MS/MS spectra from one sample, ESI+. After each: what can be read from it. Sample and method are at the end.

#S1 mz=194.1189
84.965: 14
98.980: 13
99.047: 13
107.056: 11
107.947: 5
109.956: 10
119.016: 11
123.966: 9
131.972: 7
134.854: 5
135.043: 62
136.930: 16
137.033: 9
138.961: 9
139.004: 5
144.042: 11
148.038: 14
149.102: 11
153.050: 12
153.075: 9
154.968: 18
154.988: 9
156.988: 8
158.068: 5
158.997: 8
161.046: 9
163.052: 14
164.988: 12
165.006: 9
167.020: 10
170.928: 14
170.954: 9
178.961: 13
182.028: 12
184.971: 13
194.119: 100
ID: Reads as inorganic or metal-containing ion. This scan alone may not settle the call. RT = 205 s

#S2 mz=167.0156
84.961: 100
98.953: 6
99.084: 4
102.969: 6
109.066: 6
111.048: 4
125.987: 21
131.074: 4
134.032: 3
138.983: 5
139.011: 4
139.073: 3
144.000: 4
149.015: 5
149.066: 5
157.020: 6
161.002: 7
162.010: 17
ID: Probably not a sample metabolite as such: manganese adduct ion, MnC6H10NO+. RT = 207 s

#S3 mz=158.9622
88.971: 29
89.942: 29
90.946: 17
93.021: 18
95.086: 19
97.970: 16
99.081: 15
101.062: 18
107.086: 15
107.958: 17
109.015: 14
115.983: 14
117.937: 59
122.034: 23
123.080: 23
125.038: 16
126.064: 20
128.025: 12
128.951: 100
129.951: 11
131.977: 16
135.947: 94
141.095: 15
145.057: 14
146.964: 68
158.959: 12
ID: No annotation. RT = 208 s

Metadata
Organism: Mus musculus
Instrument: maXis 4G
Preparation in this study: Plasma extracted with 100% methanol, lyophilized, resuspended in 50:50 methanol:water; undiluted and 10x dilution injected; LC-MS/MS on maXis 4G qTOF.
Dose: undiluted
Setting: germ-free
Material: portal vein blood plasma
Extract: methanol
Title: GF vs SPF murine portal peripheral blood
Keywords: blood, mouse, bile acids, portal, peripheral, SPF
